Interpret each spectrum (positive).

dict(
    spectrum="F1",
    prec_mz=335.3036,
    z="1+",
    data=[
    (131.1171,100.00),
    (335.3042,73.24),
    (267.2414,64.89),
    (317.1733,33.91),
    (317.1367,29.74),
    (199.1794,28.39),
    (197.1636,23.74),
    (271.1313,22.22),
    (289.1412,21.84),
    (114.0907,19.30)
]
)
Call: C21H39N2O+; most likely C21H38N2O as [M+H]+. No structure assigned. A better scan would help confirm this. Observed at 5.8 min.
Ranked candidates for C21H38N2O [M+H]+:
CC(=O)NCCCCN(CC=C(C)C)CC=C(C)CCC=C(C)C (in silico), p=0.13
none of these, p=0.87
Fragment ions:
335.3042: precursor
267.2414: C16H31N2O+ (loss of C5H8)
199.1794: C11H23N2O+
197.1636: C11H21N2O+
131.1171: C6H15N2O+
114.0907: C6H12NO+

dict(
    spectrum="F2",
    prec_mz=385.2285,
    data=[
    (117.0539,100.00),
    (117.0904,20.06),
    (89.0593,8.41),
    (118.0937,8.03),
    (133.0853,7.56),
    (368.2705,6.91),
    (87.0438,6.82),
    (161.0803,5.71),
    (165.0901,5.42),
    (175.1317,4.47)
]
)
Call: By mass alone: 165.0901 C10H13O2+, 133.0853 C6H13O3+, 117.0904 C6H13O2+, 117.0539 C5H9O3+, 89.0593 C4H9O2+, 87.0438 C4H7O2+. Formula: undetermined. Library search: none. Observed at 6.0 min.

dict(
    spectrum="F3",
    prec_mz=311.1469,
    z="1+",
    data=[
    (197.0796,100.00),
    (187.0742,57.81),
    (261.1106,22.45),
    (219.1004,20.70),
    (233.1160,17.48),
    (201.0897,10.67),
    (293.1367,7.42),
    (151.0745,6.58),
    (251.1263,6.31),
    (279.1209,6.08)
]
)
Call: [M+H]+ of C16H22O6; a weak lead is COC1=C(OC)C(=O)C(CCC(C)CCC(=O)O)=C(C)C1=O or something close to it. Observed at 5.6 min.
Ranked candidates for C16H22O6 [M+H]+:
COC1=C(OC)C(=O)C(CCC(C)CCC(=O)O)=C(C)C1=O, p=0.21
none of these, p=0.79
Fragment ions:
293.1367: C16H21O5+ (loss of H2O)
279.1209: C15H19O5+ (loss of CH4O)
261.1106: C15H17O4+ (loss of CH6O2)
251.1263: C14H19O4+ (loss of C2H4O2)
233.1160: C14H17O3+ (loss of C2H6O3)
219.1004: C13H15O3+ (loss of C3H8O3)
201.0897: C13H13O2+
197.0796: C10H13O4+
151.0745: C9H11O2+

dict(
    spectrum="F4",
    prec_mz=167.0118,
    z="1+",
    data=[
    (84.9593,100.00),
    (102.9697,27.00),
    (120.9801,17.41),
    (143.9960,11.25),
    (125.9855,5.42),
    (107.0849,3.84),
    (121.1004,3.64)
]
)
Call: Likely inorganic or metal-containing ion. Observed at 6.0 min.

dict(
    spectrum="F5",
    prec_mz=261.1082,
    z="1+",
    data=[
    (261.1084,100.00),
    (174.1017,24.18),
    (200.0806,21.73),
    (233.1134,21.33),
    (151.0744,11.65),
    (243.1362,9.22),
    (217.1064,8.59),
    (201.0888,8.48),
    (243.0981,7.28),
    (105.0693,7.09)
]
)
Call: Tentative composition C13H18NaO4+. Observed at 6.1 min.
Fragment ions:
261.1084: precursor
243.0981: C13H16NaO3+ (loss of H2O)
233.1134: C12H18NaO3+ (loss of CO)
201.0888: C13H13O2+ (loss of H5NaO2)
151.0744: C9H11O2+
105.0693: C8H9+

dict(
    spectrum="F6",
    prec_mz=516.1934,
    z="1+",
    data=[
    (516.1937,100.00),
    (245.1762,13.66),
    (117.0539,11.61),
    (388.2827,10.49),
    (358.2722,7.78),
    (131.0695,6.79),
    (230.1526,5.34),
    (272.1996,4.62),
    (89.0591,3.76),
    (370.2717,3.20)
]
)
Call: By mass alone: 131.0695 C6H11O3+, 117.0539 C5H9O3+, 89.0591 C4H9O2+. Often a marker: 89.0591 (polyethylene glycol unit); isomers are possible. Formula: undetermined. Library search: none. Observed at 5.9 min.

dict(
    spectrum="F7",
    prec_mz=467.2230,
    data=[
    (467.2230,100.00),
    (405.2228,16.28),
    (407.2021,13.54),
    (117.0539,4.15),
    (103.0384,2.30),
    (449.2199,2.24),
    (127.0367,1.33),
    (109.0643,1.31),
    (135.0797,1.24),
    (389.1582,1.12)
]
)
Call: Losses from the precursor: C2H4O2 to 407.2021. By mass alone: 135.0797 C9H11O+, 117.0539 C5H9O3+, 109.0643 C7H9O+, 103.0384 C4H7O3+. Formula: undetermined. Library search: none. Observed at 5.8 min.

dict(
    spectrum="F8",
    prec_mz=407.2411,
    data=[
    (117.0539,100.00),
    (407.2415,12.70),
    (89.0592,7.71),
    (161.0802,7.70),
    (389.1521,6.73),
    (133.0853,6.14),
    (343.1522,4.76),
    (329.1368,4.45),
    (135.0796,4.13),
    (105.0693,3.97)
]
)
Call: By mass alone: 161.0802 C7H13O4+, 133.0853 C6H13O3+, 117.0539 C5H9O3+, 89.0592 C4H9O2+. Formula candidates: C23H35O6+ (56% of fragment height). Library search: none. Observed at 6.1 min.

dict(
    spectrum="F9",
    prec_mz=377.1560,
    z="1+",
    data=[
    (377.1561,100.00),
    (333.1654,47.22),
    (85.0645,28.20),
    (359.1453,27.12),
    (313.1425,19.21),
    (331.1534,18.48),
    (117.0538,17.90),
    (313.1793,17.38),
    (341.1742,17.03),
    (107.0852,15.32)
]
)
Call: The ion is C20H25O7+. A better scan would help confirm this. Observed at 6.0 min.
Fragment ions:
377.1561: precursor
117.0538: C5H9O3+
107.0852: C8H11+
85.0645: C5H9O+

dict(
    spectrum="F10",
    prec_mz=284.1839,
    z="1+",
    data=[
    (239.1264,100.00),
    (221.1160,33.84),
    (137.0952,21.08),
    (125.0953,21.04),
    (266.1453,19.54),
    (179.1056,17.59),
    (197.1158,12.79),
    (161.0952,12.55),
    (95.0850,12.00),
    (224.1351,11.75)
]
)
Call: Losses from the precursor: C2H7N to 239.1264. Formula candidates: C15H26NO4+ (77% of fragment height). If C15H26NO4+: main product ions: 239.1264 C13H19O4+, 221.1160 C13H17O3+, 197.1158 C11H17O3+, 179.1056 C11H15O2+, 137.0952 C9H13O+, 125.0953 C8H13O+, 95.0850 C7H11+. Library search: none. Observed at 6.0 min.

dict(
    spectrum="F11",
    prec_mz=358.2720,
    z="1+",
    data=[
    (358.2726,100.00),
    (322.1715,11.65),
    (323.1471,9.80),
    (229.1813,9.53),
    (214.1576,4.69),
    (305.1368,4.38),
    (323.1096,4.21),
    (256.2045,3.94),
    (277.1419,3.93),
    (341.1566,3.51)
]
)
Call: Formula: undetermined. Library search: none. Observed at 5.5 min.

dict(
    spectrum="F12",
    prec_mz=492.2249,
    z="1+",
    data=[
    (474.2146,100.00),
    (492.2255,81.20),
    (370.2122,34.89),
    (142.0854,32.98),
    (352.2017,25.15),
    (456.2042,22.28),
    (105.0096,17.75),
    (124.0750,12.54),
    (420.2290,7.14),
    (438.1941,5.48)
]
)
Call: Losses from the precursor: H2O to 474.2146, 2 H2O to 456.2042. By mass alone: 142.0854 C7H12NO2+, 124.0750 C7H10NO+. Formula: undetermined. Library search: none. Observed at 5.7 min.

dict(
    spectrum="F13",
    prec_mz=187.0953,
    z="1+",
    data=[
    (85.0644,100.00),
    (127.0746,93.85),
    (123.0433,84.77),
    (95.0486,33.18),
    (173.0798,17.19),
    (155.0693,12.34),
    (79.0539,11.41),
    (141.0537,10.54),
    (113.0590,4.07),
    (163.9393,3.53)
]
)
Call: C9H15O4+; most likely C9H14O4 as [M+H]+. No structure assigned. Observed at 6.1 min.
Fragment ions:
173.0798: C8H13O4+ (loss of CH2)
155.0693: C8H11O3+ (loss of CH4O)
141.0537: C7H9O3+ (loss of C2H6O)
127.0746: C7H11O2+ (loss of C2H4O2)
123.0433: C7H7O2+ (loss of C2H8O2)
113.0590: C6H9O2+ (loss of C3H6O2)
95.0486: C6H7O+ (loss of C3H8O3)
85.0644: C5H9O+
79.0539: C6H7+

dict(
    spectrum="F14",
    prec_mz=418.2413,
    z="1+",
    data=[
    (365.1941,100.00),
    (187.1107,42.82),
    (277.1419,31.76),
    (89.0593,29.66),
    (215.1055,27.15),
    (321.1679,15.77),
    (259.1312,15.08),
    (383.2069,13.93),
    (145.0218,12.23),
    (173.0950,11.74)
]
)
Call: Tentative composition C20H36NO8+. Observed at 5.7 min.
Fragment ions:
365.1941: C20H29O6+ (loss of 2 H2O + NH3)
321.1679: C18H25O5+ (loss of C2H11NO3)
215.1055: C14H15O2+
187.1107: C13H15O+
173.0950: C12H13O+
89.0593: C4H9O2+

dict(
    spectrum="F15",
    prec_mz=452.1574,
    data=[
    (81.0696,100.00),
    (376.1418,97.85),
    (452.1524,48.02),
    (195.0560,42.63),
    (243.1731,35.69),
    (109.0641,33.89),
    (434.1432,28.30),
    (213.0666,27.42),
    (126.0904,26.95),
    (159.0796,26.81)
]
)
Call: By mass alone: 126.0904 C7H12NO+, 109.0641 C7H9O+, 81.0696 C6H9+. Formula candidates: C18H32NO8P2+ (95% of fragment height). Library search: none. Observed at 5.7 min.

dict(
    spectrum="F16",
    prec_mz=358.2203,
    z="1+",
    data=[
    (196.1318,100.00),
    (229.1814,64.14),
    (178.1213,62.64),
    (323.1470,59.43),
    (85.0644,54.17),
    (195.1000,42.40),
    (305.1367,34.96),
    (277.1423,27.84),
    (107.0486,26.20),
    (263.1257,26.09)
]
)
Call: Tentative composition C18H32NO6+. This ion alone may not settle the call. Observed at 6.0 min.
Fragment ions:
277.1423: C16H21O4+ (loss of C2H11NO2)
263.1257: C15H19O4+ (loss of C3H13NO2)
229.1814: C16H23N+•
196.1318: C11H18NO2+
195.1000: C11H15O3+
178.1213: C11H16NO+
107.0486: C7H7O+
85.0644: C5H9O+

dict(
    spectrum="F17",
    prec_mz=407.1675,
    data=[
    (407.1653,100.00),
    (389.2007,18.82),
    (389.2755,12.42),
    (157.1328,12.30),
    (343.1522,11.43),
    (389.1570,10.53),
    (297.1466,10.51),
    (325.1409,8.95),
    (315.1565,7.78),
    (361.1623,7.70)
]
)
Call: C21H27O8+; most likely C21H26O8 as [M+H]+. No structure assigned. Observed at 5.5 min.
Fragment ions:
407.1653: precursor
389.1570: C21H25O7+ (loss of H2O)
361.1623: C20H25O6+ (loss of CH2O2)
343.1522: C20H23O5+ (loss of CH2O2 + H2O)
325.1409: C20H21O4+ (loss of CH6O4)
315.1565: C19H23O4+ (loss of C2H4O4)
297.1466: C19H21O3+

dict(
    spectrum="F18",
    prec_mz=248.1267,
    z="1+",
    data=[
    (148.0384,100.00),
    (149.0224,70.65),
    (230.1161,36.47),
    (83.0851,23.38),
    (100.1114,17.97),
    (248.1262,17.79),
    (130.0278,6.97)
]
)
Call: [M+H]+ of C14H17NO3, probably 2-(cyclohexylcarbamoyl)benzoic acid, O=C(O)c1ccccc1C(=O)NC1CCCCC1. Observed at 5.9 min.
Ranked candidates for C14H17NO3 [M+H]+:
2-(cyclohexylcarbamoyl)benzoic acid, O=C(O)c1ccccc1C(=O)NC1CCCCC1, p=0.76
none of these, p=0.24
Fragment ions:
248.1262: precursor
230.1161: C14H16NO2+ (loss of H2O)
149.0224: C8H5O3+ from *C(=O)c1ccccc1C(=O)O
148.0384: C8H6NO2+
100.1114: C6H14N+ from *NC1CCCCC1
83.0851: C6H11+ from *C1CCCCC1

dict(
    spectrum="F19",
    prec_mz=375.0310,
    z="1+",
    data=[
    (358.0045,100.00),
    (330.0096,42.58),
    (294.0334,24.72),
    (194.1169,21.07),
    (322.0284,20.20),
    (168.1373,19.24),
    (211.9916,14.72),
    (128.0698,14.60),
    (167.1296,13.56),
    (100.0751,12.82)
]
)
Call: Losses from the precursor: NH3 to 358.0045, CH3NO to 330.0096. Formula candidates: C11H12N4O9P+ (59% of fragment height); C17H16BrN2O3+ (61% of fragment height); C15H17Cl2N2O3S+ (78% of fragment height). If right, neutral C11H11N4O9P, [M+H]+. If C11H12N4O9P+: fragment formulas: 358.0045 C11H9N3O9P+, 330.0096 C10H9N3O8P+. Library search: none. Observed at 5.7 min.

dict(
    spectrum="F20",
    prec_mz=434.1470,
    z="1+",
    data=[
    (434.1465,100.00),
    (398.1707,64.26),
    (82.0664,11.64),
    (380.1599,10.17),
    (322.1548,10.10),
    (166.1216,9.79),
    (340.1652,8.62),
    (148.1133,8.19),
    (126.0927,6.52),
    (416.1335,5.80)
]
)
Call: Losses from the precursor: HCl to 398.1707. By mass alone: 166.1216 C10H16NO+. Formula: undetermined. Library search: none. Observed at 5.9 min.

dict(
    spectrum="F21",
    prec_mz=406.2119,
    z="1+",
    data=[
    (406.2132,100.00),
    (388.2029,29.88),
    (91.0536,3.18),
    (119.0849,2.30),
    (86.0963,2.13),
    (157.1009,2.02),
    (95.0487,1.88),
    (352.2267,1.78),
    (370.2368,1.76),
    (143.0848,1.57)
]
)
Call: Tentative composition C23H33ClNO3+. Observed at 5.5 min.

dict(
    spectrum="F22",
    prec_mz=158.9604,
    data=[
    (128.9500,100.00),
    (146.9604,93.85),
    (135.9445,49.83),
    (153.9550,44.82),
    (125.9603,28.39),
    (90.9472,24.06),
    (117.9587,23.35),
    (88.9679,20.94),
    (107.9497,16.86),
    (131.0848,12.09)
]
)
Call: Likely inorganic or metal-containing ion. Observed at 5.5 min.

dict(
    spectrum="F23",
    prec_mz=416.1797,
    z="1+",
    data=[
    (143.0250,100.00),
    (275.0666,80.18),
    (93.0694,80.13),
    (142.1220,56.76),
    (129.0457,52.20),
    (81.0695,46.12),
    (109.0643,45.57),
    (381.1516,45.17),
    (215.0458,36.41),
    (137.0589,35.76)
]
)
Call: By mass alone: 142.1220 C8H16NO+, 137.0589 C8H9O2+, 109.0643 C7H9O+, 93.0694 C7H9+, 81.0695 C6H9+. Formula candidates: C19H31NO7P+ (90% of fragment height). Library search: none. Observed at 5.8 min.

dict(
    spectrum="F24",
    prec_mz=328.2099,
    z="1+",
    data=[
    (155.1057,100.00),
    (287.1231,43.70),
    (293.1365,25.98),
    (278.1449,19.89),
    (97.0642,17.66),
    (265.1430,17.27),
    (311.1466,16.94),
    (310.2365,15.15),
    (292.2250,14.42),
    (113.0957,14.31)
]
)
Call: Tentative composition C17H30NO5+. This spectrum alone may not be enough to confirm it. Observed at 6.0 min.

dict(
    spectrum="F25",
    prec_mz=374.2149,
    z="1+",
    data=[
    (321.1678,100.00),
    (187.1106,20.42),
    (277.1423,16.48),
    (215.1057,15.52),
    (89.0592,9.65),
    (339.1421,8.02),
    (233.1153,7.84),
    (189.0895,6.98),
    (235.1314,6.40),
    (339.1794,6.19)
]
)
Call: C18H32NO7+; most likely C18H28O7 as [M+NH4]+. No structure assigned. Observed at 5.5 min.
Fragment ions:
321.1678: C18H25O5+ (loss of 2 H2O + NH3)
277.1423: C16H21O4+ (loss of C2H11NO3)
189.0895: C12H13O2+
187.1106: C13H15O+
89.0592: C4H9O2+

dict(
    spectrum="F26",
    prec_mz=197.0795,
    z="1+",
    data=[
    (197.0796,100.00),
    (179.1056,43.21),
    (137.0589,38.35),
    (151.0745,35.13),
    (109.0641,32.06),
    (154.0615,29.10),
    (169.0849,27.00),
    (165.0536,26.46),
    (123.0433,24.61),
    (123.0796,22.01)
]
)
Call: The ion is C10H13O4+. Observed at 5.6 min.
Fragment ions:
197.0796: precursor
169.0849: C9H13O3+ (loss of CO)
165.0536: C9H9O3+ (loss of CH4O)
154.0615: C8H10O3+•
151.0745: C9H11O2+ (loss of CH2O2)
137.0589: C8H9O2+ (loss of C2H4O2)
123.0796: C8H11O+ (loss of C2H2O3)
123.0433: C7H7O2+ (loss of C3H6O2)
109.0641: C7H9O+ (loss of C3H4O3)

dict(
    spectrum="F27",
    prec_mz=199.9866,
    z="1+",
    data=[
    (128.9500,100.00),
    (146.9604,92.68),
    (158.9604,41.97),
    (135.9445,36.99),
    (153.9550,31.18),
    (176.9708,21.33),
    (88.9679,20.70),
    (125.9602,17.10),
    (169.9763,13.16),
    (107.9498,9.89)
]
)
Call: Likely inorganic or metal-containing ion. Observed at 6.0 min.

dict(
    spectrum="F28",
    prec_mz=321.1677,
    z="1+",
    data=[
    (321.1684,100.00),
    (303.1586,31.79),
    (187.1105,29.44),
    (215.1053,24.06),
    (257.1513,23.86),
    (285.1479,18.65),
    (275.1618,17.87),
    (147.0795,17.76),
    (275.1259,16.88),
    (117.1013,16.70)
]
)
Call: The ion is C18H25O5+. Observed at 5.5 min.
Fragment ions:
321.1684: precursor
275.1618: C17H23O3+ (loss of CH2O2)
275.1259: C16H19O4+ (loss of C2H6O)
257.1513: C17H21O2+ (loss of CH2O2 + H2O)
215.1053: C14H15O2+
187.1105: C13H15O+
147.0795: C10H11O+

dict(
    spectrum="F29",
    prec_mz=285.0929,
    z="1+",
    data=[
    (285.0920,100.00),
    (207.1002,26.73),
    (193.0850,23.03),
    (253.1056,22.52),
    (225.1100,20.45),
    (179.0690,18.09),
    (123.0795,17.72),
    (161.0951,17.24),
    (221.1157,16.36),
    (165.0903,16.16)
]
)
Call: C11H18NaO7+; most likely C11H18O7 as [M+Na]+. No structure assigned. Class: Carboxylic acids and derivatives. This ion alone may not settle the call. Observed at 5.5 min.
Fragment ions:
285.0920: precursor
193.0850: C11H13O3+ (loss of H5NaO4)
179.0690: C10H11O3+
165.0903: C10H13O2+
123.0795: C8H11O+

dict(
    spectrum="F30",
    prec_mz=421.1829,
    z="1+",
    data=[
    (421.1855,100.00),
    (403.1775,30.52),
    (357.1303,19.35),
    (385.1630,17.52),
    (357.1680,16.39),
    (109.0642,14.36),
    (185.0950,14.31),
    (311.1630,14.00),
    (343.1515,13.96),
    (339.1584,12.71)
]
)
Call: C22H29O8+; most likely C22H28O8 as [M+H]+. No structure assigned. Observed at 5.6 min.
Fragment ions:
421.1855: precursor
385.1630: C22H25O6+ (loss of 2 H2O)
357.1680: C21H25O5+ (loss of CH2O2 + H2O)
357.1303: C20H21O6+ (loss of C2H8O2)
343.1515: C20H23O5+ (loss of C2H6O3)
311.1630: C20H23O3+
185.0950: C13H13O+
109.0642: C7H9O+

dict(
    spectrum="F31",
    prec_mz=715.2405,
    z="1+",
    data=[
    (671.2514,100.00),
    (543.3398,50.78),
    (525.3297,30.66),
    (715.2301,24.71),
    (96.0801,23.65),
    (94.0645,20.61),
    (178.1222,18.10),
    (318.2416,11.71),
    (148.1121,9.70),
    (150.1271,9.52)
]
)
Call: Losses from the precursor: CO2 to 671.2514. By mass alone: 150.1271 C10H16N+, 96.0801 C6H10N+, 94.0645 C6H8N+. Formula: undetermined. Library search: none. Observed at 5.8 min.

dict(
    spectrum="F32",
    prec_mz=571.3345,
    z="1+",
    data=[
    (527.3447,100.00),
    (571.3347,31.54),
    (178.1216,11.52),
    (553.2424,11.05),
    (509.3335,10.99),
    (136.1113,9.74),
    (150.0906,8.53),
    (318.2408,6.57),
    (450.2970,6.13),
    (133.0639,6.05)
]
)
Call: C32H47N2O7+; most likely C32H46N2O7 as [M+H]+. No structure assigned. Observed at 6.0 min.
Fragment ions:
571.3347: precursor
527.3447: C31H47N2O5+ (loss of CO2)
509.3335: C31H45N2O4+ (loss of CH2O3)
450.2970: C29H40NO3+
318.2408: C20H32NO2+
178.1216: C11H16NO+
150.0906: C9H12NO+
136.1113: C9H14N+
133.0639: C9H9O+

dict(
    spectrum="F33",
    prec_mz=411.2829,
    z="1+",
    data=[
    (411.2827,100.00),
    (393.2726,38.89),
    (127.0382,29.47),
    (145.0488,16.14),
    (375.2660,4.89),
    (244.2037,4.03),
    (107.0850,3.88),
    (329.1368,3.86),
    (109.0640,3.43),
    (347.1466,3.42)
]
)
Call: C22H39N2O5+; most likely C22H38N2O5 as [M+H]+. No structure assigned. Observed at 5.6 min.
Fragment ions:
411.2827: precursor
393.2726: C22H37N2O4+ (loss of H2O)
244.2037: C17H26N+
145.0488: C6H9O4+
127.0382: C6H7O3+
109.0640: C7H9O+
107.0850: C8H11+

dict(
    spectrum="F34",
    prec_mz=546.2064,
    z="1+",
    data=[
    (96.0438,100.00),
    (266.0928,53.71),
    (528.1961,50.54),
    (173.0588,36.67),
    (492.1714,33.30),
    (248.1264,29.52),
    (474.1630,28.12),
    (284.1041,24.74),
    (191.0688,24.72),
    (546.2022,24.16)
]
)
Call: Losses from the precursor: H2O to 528.1961. By mass alone: 96.0438 C5H6NO+. Formula candidates: C29H31F3NO6+ (100% of fragment height). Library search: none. Observed at 5.6 min.

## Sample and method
Source given for the study: environmental samples
MS platform: Q Exactive
This injection: bloom: 3; setting: BEAST 2018 mesocosm experiment; material: seawater dissolved organic matter; extract: PPL solid-phase extraction
Title: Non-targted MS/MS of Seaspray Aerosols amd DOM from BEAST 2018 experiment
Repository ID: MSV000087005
